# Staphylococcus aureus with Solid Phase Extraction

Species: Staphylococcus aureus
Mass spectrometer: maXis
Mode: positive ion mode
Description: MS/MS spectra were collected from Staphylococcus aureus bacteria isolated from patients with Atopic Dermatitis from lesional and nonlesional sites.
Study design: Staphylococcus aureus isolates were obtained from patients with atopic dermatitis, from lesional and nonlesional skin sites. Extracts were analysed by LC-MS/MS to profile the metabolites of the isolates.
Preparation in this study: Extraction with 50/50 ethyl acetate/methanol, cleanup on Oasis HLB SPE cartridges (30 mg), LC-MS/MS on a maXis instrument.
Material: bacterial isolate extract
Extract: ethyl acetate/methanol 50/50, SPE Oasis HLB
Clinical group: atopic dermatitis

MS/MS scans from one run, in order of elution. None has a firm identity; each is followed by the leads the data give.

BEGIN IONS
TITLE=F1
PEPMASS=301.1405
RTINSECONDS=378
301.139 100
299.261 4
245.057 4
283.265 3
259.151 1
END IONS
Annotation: Tentative composition C16H22NaO4+. This scan alone may not settle the call.

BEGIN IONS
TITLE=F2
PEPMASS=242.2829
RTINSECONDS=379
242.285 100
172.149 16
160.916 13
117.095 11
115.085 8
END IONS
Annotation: Tentative composition C16H36N+.

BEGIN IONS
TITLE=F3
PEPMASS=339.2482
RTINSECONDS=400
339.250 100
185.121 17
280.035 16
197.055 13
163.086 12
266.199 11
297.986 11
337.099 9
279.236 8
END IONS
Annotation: Composition C18H36NaO4+; not identified further. This ion alone may not settle the call.

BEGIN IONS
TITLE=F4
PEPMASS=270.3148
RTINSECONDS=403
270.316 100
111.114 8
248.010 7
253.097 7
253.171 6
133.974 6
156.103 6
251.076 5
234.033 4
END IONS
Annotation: Tentative composition C18H40N+.

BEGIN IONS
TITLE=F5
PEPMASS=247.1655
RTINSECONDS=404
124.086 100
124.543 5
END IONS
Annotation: Tentative composition C12H19N6+. This scan alone may not settle the call. Confidence 0.86.
Peak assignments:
- 124.086 C6H10N3+

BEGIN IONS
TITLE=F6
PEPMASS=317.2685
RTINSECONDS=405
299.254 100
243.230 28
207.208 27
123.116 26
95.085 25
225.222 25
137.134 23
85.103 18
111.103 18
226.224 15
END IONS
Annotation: A weak lead: MG 15:0, C18H36O4, [M+H]+. Confidence 0.54.
Peak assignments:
- 299.254 C18H35O3+ loss of H2O
- 243.230 C15H31O2+ loss of C3H6O2
- 225.222 C15H29O+ loss of C3H8O3
- 207.208 C15H27+
- 123.116 C9H15+
- 95.085 C7H11+
- 85.103 C6H13+

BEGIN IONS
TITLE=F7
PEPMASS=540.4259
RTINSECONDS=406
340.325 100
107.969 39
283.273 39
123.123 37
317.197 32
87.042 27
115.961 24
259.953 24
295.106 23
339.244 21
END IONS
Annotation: Tentative composition C31H58NO6+. This scan alone may not settle the call. Much of the strong signal is not assigned to this ion.

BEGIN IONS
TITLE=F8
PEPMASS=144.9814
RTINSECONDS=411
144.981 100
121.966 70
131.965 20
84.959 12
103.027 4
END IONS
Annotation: Likely inorganic or metal-containing ion. Confidence 0.80.

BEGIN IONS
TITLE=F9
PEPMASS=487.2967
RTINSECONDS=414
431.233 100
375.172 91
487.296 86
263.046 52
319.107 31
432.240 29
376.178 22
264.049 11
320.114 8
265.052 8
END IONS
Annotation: [M+H]+ of C29H43O4P; best candidate, uncertain: CC(C)(C)c1cc2c(c(C(C)(C)C)c1)OP(=O)(O)Oc1c(cc(C(C)(C)C)cc1C(C)(C)C)C2. Class: Organic phosphoric acids and derivatives. Confidence 0.56.
Ranked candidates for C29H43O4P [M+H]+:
- CC(C)(C)c1cc2c(c(C(C)(C)C)c1)OP(=O)(O)Oc1c(cc(C(C)(C)C)cc1C(C)(C)C)C2 (56%)
- COP1(=O)Oc2c(cc(C(C)(C)C)cc2C(C)(C)C)-c2cc(C(C)(C)C)cc(C(C)(C)C)c2O1 (3%)
- CC(C)(C)c1cc(C(C)(C)C)c2cc1Cc1cc(c(C(C)(C)C)cc1C(C)(C)C)OP(=O)(O)O2 (3%)
- not listed (38%)
Peak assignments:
- 487.296 C29H44O4P+ precursor
- 431.233 C25H36O4P+ loss of C4H8
- 375.172 C21H28O4P+
- 319.107 C17H20O4P+

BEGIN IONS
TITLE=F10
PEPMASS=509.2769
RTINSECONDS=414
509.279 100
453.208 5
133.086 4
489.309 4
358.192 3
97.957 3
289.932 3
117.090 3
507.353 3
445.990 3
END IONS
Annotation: Tentative composition C29H43NaO4P+. This ion alone may not settle the call.

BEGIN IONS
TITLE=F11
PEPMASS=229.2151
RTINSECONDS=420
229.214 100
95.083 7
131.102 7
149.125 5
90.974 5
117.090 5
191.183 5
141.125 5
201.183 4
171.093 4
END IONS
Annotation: Tentative composition C14H29O2+.

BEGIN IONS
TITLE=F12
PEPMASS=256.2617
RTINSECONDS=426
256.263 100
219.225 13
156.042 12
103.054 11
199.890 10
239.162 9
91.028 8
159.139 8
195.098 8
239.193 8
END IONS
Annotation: Tentative composition C16H34NO+. This scan alone may not settle the call.

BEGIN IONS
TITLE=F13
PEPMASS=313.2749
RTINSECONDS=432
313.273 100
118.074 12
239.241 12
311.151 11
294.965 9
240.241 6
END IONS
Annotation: Tentative composition C19H37O3+. This ion alone may not settle the call.

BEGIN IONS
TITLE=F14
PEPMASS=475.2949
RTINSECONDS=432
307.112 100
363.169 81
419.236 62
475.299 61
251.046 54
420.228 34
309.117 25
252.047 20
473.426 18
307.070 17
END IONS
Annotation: Composition C28H44O4P+; not identified further. This scan alone may not settle the call.

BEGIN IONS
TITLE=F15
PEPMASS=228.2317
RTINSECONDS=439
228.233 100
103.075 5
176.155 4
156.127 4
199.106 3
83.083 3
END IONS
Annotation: Tentative composition C14H30NO+.

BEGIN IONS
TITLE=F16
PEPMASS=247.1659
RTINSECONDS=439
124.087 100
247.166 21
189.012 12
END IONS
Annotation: Composition C12H19N6+; not identified further. This scan alone may not settle the call. Confidence 0.94.
Peak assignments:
- 247.166 C12H19N6+ precursor
- 124.087 C6H10N3+

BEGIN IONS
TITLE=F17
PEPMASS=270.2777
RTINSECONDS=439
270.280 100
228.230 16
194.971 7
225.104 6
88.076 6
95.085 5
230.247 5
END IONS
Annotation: Tentative composition C17H36NO+. Confidence 0.82.
Ranked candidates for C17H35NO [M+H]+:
- N-(propan-2-yl)tetradecanamide, CCCCCCCCCCCCCC(=O)NC(C)C (26%)
- Capsi-amide, CC(=O)NCCCCCCCCCCCCC(C)C (7%)
- 12-methyl-N-propan-2-yltridecanamide, CC(C)CCCCCCCCCCC(=O)NC(C)C (5%)
- not listed (62%)
Peak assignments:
- 270.280 C17H36NO+ precursor
- 230.247 C14H32NO+ loss of C3H4
- 228.230 C14H30NO+ loss of C3H6
- 95.085 C7H11+
- 88.076 C4H10NO+

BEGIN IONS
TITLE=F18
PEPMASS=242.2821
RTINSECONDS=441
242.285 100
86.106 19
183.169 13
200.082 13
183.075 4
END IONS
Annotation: Tentative composition C16H36N+.

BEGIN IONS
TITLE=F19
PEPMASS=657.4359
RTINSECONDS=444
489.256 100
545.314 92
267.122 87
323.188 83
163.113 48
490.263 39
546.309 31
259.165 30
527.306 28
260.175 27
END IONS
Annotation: Composition C39H61O8+; not identified further. This scan alone may not settle the call.

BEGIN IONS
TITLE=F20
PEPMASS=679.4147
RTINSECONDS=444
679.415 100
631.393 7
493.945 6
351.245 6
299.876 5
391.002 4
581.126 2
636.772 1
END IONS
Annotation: Composition C39H60NaO8+; not identified further. This ion alone may not settle the call.

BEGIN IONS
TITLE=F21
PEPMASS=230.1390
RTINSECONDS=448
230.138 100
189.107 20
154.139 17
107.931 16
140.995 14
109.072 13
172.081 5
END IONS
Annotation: Tentative composition C12H16N5+. This ion alone may not settle the call.

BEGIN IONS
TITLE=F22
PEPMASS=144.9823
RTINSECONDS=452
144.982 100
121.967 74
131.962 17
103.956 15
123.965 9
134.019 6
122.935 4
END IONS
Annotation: Composition C5H2N2NaS+; not identified further. This scan alone may not settle the call. Much of the strong signal is not assigned to this ion.

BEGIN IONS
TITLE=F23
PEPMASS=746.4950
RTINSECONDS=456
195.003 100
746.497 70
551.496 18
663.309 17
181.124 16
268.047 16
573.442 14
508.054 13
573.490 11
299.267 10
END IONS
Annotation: Tentative composition C38H75NaO10P+. What was isolated is the M+1 isotope of that ion. Confidence 0.75.

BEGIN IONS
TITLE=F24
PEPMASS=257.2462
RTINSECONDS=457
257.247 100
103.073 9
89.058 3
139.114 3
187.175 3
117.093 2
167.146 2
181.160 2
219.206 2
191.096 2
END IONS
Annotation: Likely formula C16H32O2 ([M+H]+, ion C16H33O2+).

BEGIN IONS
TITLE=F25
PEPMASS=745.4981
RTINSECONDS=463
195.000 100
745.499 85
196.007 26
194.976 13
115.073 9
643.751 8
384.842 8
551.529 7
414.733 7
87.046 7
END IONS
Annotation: Tentative composition C38H75NaO10P+.

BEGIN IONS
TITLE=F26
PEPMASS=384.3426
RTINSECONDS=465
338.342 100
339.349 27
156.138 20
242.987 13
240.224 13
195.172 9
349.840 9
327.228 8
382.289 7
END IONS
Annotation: Likely formula C23H45NO3 ([M+H]+, ion C23H46NO3+). This scan alone may not settle the call. Confidence 0.77.
Peak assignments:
- 338.342 C22H44NO+ loss of CH2O2
- 195.172 C13H23O+
- 156.138 C9H18NO+

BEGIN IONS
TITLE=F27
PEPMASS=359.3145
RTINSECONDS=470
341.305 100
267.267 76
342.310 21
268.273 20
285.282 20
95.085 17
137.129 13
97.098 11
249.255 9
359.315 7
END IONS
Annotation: Likely the lipid MG 18:0 (C21H42O4, [M+H]+). Confidence 0.74.
Peak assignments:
- 359.315 C21H43O4+ precursor
- 341.305 C21H41O3+ loss of H2O
- 267.267 C18H35O+ loss of C3H8O3
- 249.255 C18H33+
- 95.085 C7H11+

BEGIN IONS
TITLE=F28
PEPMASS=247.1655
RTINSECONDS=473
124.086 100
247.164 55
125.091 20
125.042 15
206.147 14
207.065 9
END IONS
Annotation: Composition C12H19N6+; not identified further. This scan alone may not settle the call. Confidence 0.97.
Peak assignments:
- 247.164 C12H19N6+ precursor
- 124.086 C6H10N3+

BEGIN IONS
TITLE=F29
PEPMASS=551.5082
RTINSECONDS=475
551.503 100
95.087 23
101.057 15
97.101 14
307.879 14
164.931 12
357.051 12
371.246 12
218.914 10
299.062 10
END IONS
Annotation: Low-mass fragments fit 97.101 C7H13+, 95.087 C7H11+.

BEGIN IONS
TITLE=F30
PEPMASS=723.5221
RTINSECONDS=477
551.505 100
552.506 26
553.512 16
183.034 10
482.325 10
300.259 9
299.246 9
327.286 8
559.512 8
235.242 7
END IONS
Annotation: Likely formula C38H75O10P ([M+H]+, ion C38H76O10P+). This scan alone may not settle the call. Confidence 0.83.
Peak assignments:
- 559.512 C37H67O3+
- 551.505 C35H67O4+
- 327.286 C20H39O3+
- 235.242 C17H31+
